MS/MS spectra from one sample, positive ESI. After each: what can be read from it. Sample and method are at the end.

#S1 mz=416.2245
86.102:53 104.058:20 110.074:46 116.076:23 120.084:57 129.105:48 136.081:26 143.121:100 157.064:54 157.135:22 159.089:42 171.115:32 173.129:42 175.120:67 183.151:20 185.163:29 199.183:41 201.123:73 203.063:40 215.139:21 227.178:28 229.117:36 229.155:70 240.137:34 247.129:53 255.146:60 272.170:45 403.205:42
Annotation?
No formula scored well. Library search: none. Retention 205 s.

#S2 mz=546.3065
86.101:36 102.059:32 110.074:61 120.084:86 129.106:47 136.078:33 141.105:36 145.100:60 155.083:47 159.092:61[C10H11N2+] 169.136:33 173.095:44[C10H11N3+•] 183.153:39 187.145:34[C9H19N2O2+] 197.130:48 199.180:32[C11H23N2O+] 201.123:59[C9H17N2O3+] 213.088:58[C9H13N2O4+] 215.139:100[C10H19N2O3+] 217.081:35[C8H13N2O5+] 227.103:35[C10H15N2O4+] 229.118:51[C10H17N2O4+] 229.156:36[C14H19N3+•] 243.133:45[C11H19N2O4+] 244.134:33[C15H18NO2+] 244.169:35[C16H22NO+] 298.136:37[C8H20N5O7+] 316.146:39[C8H22N5O8+]
What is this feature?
Tentative composition C24H44N5O9+. This scan alone may not settle the call. Confidence 0.70. Retention 205 s.

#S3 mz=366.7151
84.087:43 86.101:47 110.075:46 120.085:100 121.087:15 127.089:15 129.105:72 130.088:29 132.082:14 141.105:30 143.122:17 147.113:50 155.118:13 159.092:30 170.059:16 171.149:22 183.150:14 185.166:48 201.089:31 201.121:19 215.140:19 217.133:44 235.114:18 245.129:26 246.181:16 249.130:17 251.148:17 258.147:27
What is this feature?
No formula scored well. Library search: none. Retention 206 s.

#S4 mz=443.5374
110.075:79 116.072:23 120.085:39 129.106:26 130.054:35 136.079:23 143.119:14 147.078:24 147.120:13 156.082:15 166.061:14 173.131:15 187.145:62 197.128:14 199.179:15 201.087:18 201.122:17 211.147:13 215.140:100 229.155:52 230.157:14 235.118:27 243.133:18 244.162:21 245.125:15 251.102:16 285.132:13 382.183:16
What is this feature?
Low-mass fragments fit 156.082 C11H10N+. No formula scored well. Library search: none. Retention 206 s.

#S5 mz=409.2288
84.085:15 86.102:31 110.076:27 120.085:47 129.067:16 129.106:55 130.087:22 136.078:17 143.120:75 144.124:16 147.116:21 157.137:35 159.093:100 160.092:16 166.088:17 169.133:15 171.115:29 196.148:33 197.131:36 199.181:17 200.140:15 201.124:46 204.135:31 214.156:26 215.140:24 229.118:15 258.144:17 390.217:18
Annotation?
Low-mass fragments fit 147.116 C11H15+, 130.087 C6H12NO2+. No formula scored well. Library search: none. Retention 206 s.

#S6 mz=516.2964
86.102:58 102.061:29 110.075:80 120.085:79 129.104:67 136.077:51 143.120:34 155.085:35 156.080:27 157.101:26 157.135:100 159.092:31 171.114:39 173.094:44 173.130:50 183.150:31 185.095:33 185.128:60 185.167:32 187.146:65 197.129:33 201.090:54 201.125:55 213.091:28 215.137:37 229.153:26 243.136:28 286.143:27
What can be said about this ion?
Low-mass fragments fit 159.092 C10H11N2+, 157.101 C12H13+. No formula scored well. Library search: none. Retention 206 s.

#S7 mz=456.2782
86.102:35 110.076:28 120.084:27 127.092:9 129.106:16 136.079:15 138.093:6 141.104:21 147.116:7[C11H15+] 155.085:15[C12H11+] 155.120:25 156.077:9[C6H10N3O2+] 159.092:7[C10H11N2+] 166.089:10 171.117:7[C13H15+] 175.121:7 183.115:41 183.152:16 184.118:6 187.110:7 200.141:75 201.127:11[C14H17O+] 211.112:12[C15H15O+] 212.102:11[C9H14N3O3+] 220.100:7 228.134:23[C10H18N3O3+] 229.154:100[C11H21N2O3+] 230.154:9[C15H20NO+]
Best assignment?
Tentative composition C21H38N5O6+. This scan alone may not settle the call. Confidence 0.70. Retention 208 s.

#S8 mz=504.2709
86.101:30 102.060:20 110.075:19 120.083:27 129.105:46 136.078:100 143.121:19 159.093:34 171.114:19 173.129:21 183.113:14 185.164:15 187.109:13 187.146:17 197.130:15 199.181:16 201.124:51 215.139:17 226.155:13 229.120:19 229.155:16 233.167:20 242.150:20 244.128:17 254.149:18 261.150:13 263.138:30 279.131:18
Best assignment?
No formula scored well. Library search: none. Retention 208 s.

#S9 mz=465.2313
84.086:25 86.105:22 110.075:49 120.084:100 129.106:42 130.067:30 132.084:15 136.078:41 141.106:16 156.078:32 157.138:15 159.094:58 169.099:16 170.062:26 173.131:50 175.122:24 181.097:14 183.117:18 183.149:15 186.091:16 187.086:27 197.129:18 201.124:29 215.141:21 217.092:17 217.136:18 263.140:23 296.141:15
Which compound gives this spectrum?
Composition C22H33N4O7+; not identified further. This scan alone may not settle the call. Some main peaks are unassigned, so the spectrum may be mixed. Retention 210 s.

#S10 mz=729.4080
129.105:9 173.128:7[C8H17N2O2+] 187.112:10[C13H15O+] 200.138:7 201.127:10[C14H17O+] 212.104:14[C11H16O4+•] 213.087:7 227.106:10 229.157:10 232.128:8[C9H18N3O4+] 243.136:8[C12H15N6+] 245.113:8[C10H17N2O5+] 252.134:7[C12H18N3O3+] 263.139:6[C14H19N2O3+] 270.145:24 288.159:7[C17H22NO3+] 300.159:8[C18H22NO3+] 312.153:7 329.180:100 330.187:21 342.204:8 360.153:7 373.237:7 383.233:7[C23H31N2O3+] 429.227:8[C25H33O6+] 471.248:6[C21H35N4O8+] 613.319:6[C27H45N6O10+] 729.408:15[C32H57N8O11+ precursor]
Identity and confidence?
Ion C32H57N8O11+, likely [M+H]+ of C32H56N8O11; structure open. This scan alone may not settle the call. Confidence 0.82. Retention 212 s.

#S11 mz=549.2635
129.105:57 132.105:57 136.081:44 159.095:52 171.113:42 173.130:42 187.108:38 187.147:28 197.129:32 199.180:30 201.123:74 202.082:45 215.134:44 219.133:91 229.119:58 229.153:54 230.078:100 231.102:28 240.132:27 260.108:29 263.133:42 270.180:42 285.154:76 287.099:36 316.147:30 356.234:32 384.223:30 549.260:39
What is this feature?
No formula scored well. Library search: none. Retention 213 s.

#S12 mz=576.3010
86.101:44 102.056:25 104.057:25 110.074:28 120.085:37 129.105:30 136.077:62 143.120:30 147.078:27[C8H9N3+•] 157.102:30 157.135:33 159.092:56[C10H11N2+] 171.118:25 183.150:36 185.129:34[C9H17N2O2+] 185.167:36 187.108:59[C8H15N2O3+] 197.128:35[C10H17N2O2+] 201.122:73 215.108:45[C14H15O2+] 215.140:100[C10H19N2O3+] 217.081:29[C8H13N2O5+] 217.133:38[C13H17N2O+] 226.120:26 229.117:59 243.135:67[C11H19N2O4+] 244.134:46[C15H18NO2+] 263.140:34[C14H19N2O3+]
Identity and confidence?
Ion C25H46N5O8S+, likely [M+H]+ of C25H45N5O8S; structure open. This scan alone may not settle the call. Confidence 0.89. Retention 213 s.

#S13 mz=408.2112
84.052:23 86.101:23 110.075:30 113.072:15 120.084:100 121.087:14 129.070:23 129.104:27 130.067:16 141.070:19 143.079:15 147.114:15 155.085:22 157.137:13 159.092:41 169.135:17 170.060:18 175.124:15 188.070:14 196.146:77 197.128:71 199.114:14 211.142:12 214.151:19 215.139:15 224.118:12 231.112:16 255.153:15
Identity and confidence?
Composition C20H30N3O6+; not identified further. This scan alone may not settle the call. Retention 214 s.

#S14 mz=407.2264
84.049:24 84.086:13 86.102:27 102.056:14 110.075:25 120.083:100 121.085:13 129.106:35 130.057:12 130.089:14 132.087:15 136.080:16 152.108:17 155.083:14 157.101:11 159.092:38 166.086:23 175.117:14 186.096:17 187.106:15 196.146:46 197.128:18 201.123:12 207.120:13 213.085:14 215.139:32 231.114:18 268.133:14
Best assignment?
Tentative composition C20H31N4O5+. Retention 215 s.

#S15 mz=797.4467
120.086:2 147.079:3 212.102:20[C9H14N3O3+] 214.119:14[C9H16N3O3+] 229.120:3 229.154:3 260.160:11[C11H22N3O4+] 297.188:3 299.206:4 311.173:3 325.186:19 326.183:3 327.205:7 366.131:2 424.252:2 454.232:4 471.255:100 472.258:24 473.260:4 521.269:4 538.297:6 539.298:4 584.340:7 623.385:3 634.355:4 651.383:18 652.384:4 797.454:24[C35H61N10O11+ precursor]
What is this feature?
Ion C35H61N10O11+, likely [M+H]+ of C35H60N10O11; structure open. Confidence 0.70. Retention 215 s.

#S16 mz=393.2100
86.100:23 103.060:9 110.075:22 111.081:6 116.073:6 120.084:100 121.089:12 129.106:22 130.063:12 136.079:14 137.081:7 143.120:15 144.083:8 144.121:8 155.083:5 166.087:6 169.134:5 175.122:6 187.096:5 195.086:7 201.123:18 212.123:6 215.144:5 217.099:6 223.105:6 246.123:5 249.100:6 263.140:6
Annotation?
Ion C19H29N4O5+, likely [M+H]+ of C19H28N4O5; structure open. Some main peaks are unassigned, so the spectrum may be mixed. Retention 216 s.

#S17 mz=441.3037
84.088:5 86.102:15 110.075:14 120.083:8 129.107:13 130.069:5 132.085:6 136.076:9[C8H10NO+] 147.047:5 156.078:5 159.092:9[C10H11N2+] 170.060:5[C11H8NO+] 173.131:5 183.151:17 185.092:6[C8H13N2O3+] 185.166:25[C10H21N2O+] 187.106:7 197.131:6 199.182:7 204.105:9 211.146:7 213.089:7 213.161:11[C11H21N2O2+] 215.138:5[C10H19N2O3+] 216.140:7 229.120:5 229.155:100[C11H21N2O3+] 230.155:10
Which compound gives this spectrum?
Ion C22H41N4O5+, likely [M+H]+ of C22H40N4O5; structure open. Confidence 0.75. Retention 217 s.

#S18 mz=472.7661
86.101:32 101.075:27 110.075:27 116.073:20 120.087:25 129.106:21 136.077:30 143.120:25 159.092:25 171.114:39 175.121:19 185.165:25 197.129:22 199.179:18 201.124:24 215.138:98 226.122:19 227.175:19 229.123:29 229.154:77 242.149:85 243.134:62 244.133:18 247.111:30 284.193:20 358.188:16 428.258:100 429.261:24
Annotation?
Low-mass fragments fit 159.092 C10H11N2+, 136.077 C8H10NO+. No formula scored well. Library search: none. Retention 218 s.

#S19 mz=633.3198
86.103:32 101.075:29 120.084:45 129.105:36 136.078:31 143.120:18 147.080:17[C10H11O+] 159.096:25 173.130:23 183.151:28 185.093:19 199.179:21 201.124:54[C9H17N2O3+] 215.137:34 227.104:21 229.154:100[C11H21N2O3+] 231.113:18[C13H15N2O2+] 233.168:17 243.113:25[C14H15N2O2+] 243.133:23[C11H19N2O4+] 244.095:18 249.126:20[C18H17O+] 249.160:43[C14H21N2O2+] 259.101:20[C8H19O9+] 277.119:17 294.178:18[C10H24N5O5+] 339.200:20 340.191:20[C21H26NO3+]
Annotation?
Tentative composition C30H45N6O9+. Confidence 0.52. Retention 218 s.

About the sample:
Organism or sample type: Mus musculus
Instrument: maXis 4G
Run details: treatment: PLT bile acid gavage; material: duodenum; extract: methanol-water (7:3)
Study: Bile acids gavage experiment
Tags: bile acids, mice
Accession: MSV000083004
